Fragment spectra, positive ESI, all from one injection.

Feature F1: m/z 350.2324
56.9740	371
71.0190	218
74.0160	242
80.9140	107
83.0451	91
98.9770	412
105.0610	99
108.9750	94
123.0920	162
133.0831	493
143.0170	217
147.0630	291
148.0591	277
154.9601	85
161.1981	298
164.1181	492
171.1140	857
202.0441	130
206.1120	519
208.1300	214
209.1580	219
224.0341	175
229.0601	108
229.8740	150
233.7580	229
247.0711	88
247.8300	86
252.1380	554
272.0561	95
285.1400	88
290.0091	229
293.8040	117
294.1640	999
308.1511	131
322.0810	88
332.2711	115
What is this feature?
Tentative composition C20H32NO4+. A better scan would help confirm this. Much of the strong signal is not assigned to this ion. RT 2248 s.

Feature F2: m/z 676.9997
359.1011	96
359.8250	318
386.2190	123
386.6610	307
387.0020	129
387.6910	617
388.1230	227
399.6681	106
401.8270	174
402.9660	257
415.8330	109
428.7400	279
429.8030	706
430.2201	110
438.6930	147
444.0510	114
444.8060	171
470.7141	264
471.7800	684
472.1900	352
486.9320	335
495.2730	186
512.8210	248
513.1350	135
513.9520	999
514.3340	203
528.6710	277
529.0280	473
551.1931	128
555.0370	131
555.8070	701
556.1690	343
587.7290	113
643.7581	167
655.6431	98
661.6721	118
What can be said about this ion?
Reads as inorganic or metal-containing ion. RT 2247 s.

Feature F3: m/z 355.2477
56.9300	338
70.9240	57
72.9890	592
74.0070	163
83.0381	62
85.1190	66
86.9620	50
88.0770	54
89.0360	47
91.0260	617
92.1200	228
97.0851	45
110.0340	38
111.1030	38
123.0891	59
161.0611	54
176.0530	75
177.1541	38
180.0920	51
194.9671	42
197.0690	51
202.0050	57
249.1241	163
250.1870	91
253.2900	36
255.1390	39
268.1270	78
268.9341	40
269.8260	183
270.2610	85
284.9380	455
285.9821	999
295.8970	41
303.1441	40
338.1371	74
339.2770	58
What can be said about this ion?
Reads as siloxane background ion. A better scan would help confirm this. RT 2249 s.

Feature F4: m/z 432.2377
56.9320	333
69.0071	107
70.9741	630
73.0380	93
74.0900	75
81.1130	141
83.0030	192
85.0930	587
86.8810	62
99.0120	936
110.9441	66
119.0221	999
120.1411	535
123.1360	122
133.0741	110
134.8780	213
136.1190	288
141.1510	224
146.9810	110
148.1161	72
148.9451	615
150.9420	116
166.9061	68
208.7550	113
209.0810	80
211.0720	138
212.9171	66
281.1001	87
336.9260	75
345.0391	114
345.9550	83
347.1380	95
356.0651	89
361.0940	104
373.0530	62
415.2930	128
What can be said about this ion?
Tentative composition C24H34NO6+. A better scan would help confirm this. Much of the strong signal is not assigned to this ion. RT 2248 s.

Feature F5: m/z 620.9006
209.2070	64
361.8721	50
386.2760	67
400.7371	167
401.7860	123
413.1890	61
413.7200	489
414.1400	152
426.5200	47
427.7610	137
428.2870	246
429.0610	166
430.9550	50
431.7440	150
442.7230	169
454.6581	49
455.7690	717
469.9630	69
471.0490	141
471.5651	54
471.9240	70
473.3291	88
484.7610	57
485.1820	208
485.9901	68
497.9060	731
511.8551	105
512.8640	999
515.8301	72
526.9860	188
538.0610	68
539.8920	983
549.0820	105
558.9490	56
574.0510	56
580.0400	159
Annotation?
Reads as inorganic or metal-containing ion. RT 2247 s.

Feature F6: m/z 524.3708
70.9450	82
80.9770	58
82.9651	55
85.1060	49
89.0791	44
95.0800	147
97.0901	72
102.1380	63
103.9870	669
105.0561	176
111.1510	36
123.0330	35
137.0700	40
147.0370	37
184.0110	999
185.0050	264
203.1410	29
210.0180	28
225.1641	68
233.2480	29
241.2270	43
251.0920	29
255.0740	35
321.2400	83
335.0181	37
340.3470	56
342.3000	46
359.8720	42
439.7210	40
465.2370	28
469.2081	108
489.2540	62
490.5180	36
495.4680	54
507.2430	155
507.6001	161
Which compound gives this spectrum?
Tentative composition C26H55NO7P+. A better scan would help confirm this. Much of the strong signal is not assigned to this ion. RT 2247 s.

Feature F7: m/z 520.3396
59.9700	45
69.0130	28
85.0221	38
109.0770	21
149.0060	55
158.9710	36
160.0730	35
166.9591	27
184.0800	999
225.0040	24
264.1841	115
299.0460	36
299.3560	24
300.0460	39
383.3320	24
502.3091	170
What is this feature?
Tentative composition C26H51NO7P+. RT 2247 s.

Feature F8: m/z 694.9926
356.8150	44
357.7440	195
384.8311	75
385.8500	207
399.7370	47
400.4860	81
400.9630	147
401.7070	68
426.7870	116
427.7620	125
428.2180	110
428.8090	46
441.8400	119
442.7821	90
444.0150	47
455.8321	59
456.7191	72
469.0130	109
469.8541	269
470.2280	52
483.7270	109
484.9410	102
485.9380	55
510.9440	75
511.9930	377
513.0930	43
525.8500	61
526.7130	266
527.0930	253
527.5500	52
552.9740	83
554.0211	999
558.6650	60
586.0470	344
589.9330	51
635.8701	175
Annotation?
Reads as inorganic or metal-containing ion. RT 2248 s.

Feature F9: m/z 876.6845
86.0800	91
104.0700	66	C4H10NO2+
125.0090	37
175.9100	21
184.0750	999	C12H10NO+
201.2221	25
246.9961	29
265.2260	39
306.1290	92
311.0480	21
315.3740	21
450.4191	37
551.5560	31
577.2000	22
577.6080	129
578.0310	31
579.4650	83
592.5000	28
603.6531	92
606.5240	23
623.1230	25
693.7801	41
737.9230	25
What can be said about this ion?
Likely the lipid PC O-44:6 (C52H94NO7P, [M+H]+). RT 2247 s.

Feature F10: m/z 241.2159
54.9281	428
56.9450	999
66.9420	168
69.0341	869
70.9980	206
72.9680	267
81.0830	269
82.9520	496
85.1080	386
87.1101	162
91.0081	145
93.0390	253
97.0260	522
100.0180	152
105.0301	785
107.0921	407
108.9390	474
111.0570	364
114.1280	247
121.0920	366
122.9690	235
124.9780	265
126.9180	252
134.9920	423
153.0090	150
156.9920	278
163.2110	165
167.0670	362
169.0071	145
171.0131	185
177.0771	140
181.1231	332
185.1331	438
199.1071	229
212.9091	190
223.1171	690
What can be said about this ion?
Tentative composition C15H29O2+. Much of the strong signal is not assigned to this ion. RT 2248 s.

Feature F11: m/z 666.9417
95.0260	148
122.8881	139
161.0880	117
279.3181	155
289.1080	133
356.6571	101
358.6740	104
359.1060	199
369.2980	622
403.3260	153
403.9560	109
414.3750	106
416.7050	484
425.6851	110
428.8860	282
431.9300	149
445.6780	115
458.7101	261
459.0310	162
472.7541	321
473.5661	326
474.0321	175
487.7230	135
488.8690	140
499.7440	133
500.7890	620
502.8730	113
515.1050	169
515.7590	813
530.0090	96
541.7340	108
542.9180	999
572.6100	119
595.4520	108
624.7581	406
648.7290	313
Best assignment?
Reads as inorganic or metal-containing ion. RT 2248 s.

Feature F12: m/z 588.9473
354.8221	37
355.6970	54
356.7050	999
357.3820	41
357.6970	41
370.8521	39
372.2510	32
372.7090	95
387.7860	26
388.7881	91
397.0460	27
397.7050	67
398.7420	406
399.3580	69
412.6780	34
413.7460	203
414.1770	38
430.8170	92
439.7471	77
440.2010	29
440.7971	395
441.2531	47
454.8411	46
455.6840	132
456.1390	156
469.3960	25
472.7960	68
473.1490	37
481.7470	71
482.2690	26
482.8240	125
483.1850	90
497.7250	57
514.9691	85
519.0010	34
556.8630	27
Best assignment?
Reads as inorganic or metal-containing ion. RT 2248 s.

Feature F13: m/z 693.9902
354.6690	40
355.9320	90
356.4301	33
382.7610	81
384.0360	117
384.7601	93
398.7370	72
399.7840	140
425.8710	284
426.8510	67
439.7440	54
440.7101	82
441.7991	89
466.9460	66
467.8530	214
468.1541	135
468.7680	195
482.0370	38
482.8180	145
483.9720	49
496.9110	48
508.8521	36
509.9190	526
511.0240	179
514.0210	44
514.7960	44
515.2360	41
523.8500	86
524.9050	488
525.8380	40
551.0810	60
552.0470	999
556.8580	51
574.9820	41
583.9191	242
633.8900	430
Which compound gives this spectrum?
Reads as inorganic or metal-containing ion. RT 2248 s.

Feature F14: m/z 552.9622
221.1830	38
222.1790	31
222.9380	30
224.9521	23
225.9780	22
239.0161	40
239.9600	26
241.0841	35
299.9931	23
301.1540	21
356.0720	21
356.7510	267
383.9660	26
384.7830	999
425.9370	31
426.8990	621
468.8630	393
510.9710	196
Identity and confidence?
Reads as inorganic or metal-containing ion. RT 2248 s.

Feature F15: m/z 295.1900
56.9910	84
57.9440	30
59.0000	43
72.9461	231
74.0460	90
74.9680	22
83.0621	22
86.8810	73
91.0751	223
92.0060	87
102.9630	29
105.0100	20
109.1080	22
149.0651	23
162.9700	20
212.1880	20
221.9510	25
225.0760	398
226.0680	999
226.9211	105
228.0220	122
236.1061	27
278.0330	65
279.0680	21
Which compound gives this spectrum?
Reads as siloxane background ion. A better scan would help confirm this. RT 2247 s.

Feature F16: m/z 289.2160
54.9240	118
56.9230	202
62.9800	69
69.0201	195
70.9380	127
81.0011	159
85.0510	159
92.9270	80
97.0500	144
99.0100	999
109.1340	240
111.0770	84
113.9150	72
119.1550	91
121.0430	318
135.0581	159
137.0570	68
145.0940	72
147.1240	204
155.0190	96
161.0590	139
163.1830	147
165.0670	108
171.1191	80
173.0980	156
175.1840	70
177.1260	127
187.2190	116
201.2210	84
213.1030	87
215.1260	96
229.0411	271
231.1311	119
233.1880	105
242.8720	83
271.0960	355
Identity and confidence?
Tentative composition C19H29O2+. Much of the strong signal is not assigned to this ion. RT 2248 s.

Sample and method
Organism or sample type: Homo sapiens
MS platform: Orbitrap Eclipse
Method: MS/MS in quadrupole linear ion trap
Material: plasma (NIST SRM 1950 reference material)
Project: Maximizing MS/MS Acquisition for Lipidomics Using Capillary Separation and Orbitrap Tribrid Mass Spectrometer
